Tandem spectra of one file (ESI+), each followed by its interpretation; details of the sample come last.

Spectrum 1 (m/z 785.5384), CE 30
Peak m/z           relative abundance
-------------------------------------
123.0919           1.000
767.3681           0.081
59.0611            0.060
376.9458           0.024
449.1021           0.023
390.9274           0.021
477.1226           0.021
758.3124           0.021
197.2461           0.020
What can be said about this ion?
Small ions: 123.0919 C7H11N2+, 59.0611 C2H7N2+. No formula scored well. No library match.

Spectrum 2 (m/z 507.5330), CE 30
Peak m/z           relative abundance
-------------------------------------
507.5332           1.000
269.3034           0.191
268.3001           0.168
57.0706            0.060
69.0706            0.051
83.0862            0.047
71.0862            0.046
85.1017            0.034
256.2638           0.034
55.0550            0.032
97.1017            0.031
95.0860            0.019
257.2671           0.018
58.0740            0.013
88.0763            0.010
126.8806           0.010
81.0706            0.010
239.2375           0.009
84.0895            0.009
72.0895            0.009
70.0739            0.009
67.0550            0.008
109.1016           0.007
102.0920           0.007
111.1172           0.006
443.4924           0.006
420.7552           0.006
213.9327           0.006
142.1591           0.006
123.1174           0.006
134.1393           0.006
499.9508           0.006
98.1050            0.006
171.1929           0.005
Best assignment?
Likely formula C34H67NO ([M+H]+, ion C34H68NO+). What was isolated is the M+1 isotope of that ion. Confidence 0.92.

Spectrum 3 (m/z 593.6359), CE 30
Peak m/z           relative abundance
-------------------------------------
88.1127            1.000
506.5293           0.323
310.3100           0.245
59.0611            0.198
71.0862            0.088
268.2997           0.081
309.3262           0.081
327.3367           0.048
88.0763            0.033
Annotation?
Tentative composition C39H81N2O+. Confidence 0.66.
Fragment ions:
88.1127 C5H14N+
71.0862 C5H11+
59.0611 C2H7N2+

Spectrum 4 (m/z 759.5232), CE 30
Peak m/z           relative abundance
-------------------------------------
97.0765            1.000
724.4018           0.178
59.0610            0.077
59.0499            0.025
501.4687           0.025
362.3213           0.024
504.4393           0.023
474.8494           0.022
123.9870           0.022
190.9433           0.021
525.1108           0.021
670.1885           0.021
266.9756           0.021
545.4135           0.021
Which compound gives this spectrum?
Small ions: 97.0765 C5H9N2+, 59.0610 C2H7N2+. No formula scored well. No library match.

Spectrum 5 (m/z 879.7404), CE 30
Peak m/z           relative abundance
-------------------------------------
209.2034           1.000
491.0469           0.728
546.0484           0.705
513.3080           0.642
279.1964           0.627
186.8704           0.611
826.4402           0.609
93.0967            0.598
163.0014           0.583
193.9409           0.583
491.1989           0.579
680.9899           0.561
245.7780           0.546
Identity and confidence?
Composition C52H99N2O8+; not identified further. This ion alone may not settle the call. Some main peaks are unassigned, so the spectrum may be mixed.

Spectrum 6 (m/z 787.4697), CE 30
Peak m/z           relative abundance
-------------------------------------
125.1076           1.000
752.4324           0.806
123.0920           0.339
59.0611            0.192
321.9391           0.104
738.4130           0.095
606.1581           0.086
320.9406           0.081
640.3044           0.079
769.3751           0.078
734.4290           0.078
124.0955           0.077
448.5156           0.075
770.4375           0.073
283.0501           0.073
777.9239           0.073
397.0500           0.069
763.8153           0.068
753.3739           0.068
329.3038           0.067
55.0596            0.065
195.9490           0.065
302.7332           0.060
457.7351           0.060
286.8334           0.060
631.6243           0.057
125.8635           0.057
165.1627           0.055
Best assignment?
Small ions: 125.1076 C7H13N2+, 123.0920 C7H11N2+. No formula scored well. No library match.

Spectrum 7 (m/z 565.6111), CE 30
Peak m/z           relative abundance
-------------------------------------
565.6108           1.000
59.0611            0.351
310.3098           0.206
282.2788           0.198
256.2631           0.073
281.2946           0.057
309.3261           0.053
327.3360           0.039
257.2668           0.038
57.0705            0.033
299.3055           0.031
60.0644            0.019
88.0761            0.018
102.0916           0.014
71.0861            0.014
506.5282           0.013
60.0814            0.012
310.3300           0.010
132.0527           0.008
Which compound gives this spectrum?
Small ions: 88.0761 C4H10NO+, 59.0611 C2H7N2+, 57.0705 C4H9+. No formula scored well. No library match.

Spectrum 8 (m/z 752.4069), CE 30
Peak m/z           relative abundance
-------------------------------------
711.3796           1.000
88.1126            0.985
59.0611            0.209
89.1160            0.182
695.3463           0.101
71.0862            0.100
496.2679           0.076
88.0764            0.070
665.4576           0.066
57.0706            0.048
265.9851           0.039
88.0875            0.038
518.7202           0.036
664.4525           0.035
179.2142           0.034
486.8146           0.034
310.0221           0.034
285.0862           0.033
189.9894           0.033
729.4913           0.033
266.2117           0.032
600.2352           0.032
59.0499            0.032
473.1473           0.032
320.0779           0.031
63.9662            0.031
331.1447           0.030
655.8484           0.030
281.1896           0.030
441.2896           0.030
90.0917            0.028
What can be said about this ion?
Small ions: 88.1126 C5H14N+, 88.0764 C4H10NO+, 71.0862 C5H11+. No formula scored well. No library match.

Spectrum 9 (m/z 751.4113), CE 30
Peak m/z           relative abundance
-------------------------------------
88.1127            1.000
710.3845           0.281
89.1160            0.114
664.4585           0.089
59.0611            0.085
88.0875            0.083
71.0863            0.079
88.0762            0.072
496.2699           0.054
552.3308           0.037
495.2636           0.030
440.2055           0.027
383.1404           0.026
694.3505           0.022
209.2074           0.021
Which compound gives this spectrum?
Small ions: 88.1127 C5H14N+, 88.0875 C3H10N3+, 88.0762 C4H10NO+, 71.0863 C5H11+. No formula scored well. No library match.

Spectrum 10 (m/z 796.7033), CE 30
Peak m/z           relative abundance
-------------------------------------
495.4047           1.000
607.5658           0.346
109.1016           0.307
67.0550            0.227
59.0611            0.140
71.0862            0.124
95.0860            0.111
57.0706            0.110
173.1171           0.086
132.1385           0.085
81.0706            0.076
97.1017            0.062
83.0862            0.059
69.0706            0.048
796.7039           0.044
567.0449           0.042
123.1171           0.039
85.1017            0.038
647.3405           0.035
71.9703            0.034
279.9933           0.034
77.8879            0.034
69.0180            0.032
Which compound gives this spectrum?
Small ions: 132.1385 C7H18NO+, 109.1016 C8H13+, 97.1017 C7H13+, 95.0860 C7H11+, 83.0862 C6H11+, 81.0706 C6H9+, 71.0862 C5H11+, 59.0611 C2H7N2+, 57.0706 C4H9+. No formula scored well. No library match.

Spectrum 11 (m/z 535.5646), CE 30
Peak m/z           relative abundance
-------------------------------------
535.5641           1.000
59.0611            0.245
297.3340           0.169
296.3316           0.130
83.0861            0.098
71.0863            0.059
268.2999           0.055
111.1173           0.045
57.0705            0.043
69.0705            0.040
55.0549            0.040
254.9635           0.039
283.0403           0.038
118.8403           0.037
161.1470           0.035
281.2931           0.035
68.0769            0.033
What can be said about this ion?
Composition C36H72NO+; not identified further. What was isolated is the M+1 isotope of that ion.

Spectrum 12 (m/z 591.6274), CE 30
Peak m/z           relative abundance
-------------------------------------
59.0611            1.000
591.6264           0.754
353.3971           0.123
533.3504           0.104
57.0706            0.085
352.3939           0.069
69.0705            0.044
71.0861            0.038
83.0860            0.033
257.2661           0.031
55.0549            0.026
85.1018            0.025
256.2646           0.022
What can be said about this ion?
Composition C40H80NO+; not identified further. What was isolated is the M+1 isotope of that ion.

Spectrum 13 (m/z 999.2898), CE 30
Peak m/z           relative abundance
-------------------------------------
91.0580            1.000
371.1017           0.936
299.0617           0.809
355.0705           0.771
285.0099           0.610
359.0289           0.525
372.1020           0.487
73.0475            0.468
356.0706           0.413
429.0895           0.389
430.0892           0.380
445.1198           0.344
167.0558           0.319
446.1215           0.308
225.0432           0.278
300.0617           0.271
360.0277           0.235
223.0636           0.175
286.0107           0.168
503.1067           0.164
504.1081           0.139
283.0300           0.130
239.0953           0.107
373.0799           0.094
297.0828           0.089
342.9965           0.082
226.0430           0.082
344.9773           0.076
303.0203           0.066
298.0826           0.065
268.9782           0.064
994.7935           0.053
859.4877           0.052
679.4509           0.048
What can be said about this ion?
Reads as siloxane background ion. Confidence 0.95.

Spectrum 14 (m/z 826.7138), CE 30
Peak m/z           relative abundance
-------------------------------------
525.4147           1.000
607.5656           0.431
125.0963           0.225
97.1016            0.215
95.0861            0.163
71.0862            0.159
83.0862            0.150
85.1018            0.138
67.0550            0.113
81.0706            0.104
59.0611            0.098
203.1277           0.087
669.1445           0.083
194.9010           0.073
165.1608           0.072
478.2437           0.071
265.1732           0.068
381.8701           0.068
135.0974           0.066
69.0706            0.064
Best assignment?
Small ions: 125.0963 C8H13O+, 97.1016 C7H13+, 95.0861 C7H11+, 85.1018 C6H13+, 83.0862 C6H11+, 81.0706 C6H9+, 71.0862 C5H11+. No formula scored well. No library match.

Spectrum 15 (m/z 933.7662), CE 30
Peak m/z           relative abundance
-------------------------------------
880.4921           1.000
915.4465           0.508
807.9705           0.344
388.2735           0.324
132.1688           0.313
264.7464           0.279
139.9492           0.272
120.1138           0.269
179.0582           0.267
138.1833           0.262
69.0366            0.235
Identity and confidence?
Composition C59H101N2O6+; not identified further. This ion alone may not settle the call. Some main peaks are unassigned, so the spectrum may be mixed.

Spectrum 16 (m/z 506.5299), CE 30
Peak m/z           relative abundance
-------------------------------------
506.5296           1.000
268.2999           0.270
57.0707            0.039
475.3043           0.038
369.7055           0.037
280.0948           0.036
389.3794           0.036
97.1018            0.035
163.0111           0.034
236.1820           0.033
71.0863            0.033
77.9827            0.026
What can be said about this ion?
Tentatively N-[(Z)-octadec-9-enyl]hexadecanamide, CCCCCCCCC=CCCCCCCCCNC(=O)CCCCCCCCCCCCCCC or a related isomer (C34H67NO, [M+H]+). Confidence 0.60.
Fragment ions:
506.5296 C34H68NO+ precursor
268.2999 C18H38N+
97.1018 C7H13+
71.0863 C5H11+
57.0707 C4H9+
Ranked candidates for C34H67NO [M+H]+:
N-[(Z)-octadec-9-enyl]hexadecanamide, CCCCCCCCC=CCCCCCCCCNC(=O)CCCCCCCCCCCCCCC (60%)
2-methyl-N-[(Z)-octadec-9-enyl]pentadecanamide, CCCCCCCCC=CCCCCCCCCNC(=O)C(C)CCCCCCCCCCCCC (3%)
none of these (37%)
